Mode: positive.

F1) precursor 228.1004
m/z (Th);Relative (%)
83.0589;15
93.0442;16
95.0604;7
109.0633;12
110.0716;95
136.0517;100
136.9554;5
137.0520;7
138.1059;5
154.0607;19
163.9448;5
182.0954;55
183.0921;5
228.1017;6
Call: Losses from the precursor: CH2O2 to 182.0954. Candidate ion formulas, none certain: C9H14N3O4+ 0.27. RT = 54 s

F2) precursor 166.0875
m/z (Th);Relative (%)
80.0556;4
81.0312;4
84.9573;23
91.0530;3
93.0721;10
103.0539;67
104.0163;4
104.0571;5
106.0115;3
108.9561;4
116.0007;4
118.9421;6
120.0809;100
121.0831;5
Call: Likely Phenylalanine, NC(Cc1ccccc1)C(=O)O (C9H11NO2, [M+H]+). Class: Carboxylic acids and derivatives. A better scan would help confirm this. Confidence 0.84. RT = 93 s.
Peaks:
120.0809 = C8H10N+ phenylalanine immonium
103.0539 = C8H7+ (loss of CH5NO2)
Candidates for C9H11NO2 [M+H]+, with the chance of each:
Phenylalanine, NC(Cc1ccccc1)C(=O)O: 0.84
something else: 0.16

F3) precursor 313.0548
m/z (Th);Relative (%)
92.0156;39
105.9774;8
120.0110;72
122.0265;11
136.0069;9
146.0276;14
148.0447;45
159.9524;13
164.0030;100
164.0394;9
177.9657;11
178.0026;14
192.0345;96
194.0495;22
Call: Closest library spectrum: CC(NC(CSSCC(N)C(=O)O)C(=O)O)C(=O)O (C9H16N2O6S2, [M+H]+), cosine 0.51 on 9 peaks; too weak to name it. RT = 143 s

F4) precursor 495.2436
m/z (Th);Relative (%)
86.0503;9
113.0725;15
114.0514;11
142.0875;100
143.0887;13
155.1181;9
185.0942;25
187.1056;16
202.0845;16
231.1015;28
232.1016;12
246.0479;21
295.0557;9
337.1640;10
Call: Best ion formula, uncertain: C18H35N6O10+. Another ion of the same compound would help confirm this. Confidence 0.86. RT = 149 s.
Peaks:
337.1640 = C13H25N2O8+
202.0845 = C7H12N3O4+
185.0942 = C8H13N2O3+
155.1181 = C8H15N2O+
142.0875 = C7H12NO2+
113.0725 = C5H9N2O+

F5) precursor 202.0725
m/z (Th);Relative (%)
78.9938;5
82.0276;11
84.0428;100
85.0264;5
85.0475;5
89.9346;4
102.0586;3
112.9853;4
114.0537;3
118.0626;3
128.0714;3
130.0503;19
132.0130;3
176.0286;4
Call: No annotation. RT = 151 s

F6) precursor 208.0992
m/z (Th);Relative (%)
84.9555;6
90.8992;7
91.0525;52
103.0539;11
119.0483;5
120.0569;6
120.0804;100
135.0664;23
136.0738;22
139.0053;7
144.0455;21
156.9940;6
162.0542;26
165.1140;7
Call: Best ion formula, uncertain: C11H14NO3+. This spectrum alone may not be enough to confirm it. Confidence 0.66. RT = 179 s.
Peaks:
144.0455 = C9H6NO+ (loss of C2H8O2)
120.0804 = C8H10N+ (loss of C3H4O3)
103.0539 = C8H7+
Candidates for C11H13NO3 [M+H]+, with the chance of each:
N-acetylphenylalanine, CC(=O)NC(Cc1ccccc1)C(=O)O: 0.11
something else: 0.89

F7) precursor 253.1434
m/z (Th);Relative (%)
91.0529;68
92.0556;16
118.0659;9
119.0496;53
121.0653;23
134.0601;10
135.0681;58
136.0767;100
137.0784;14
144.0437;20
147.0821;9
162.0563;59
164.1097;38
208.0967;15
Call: Best ion formula, uncertain: C14H21O4+. This spectrum alone may not be enough to confirm it. Much of the strong signal is not assigned to this ion. RT = 179 s

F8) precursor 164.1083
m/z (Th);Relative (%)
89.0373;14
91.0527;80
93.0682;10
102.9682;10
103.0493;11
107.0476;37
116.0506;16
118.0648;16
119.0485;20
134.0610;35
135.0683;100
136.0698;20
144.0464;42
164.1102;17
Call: Unknown. RT = 182 s

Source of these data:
Mass spectrometer: maXis
Method: maXis Q-ToF LC-MS/MS
Run type: standard
Material: synthetic conjugated bile acid mixture (bile acids CA, CDCA, DCA, HDCA, UDCA, muricholic acids with amino acids)
Dataset: Synthetic Conjugated Bile Acid Mixtures qtof
Tags: bile acids, synthesis, standards
MassIVE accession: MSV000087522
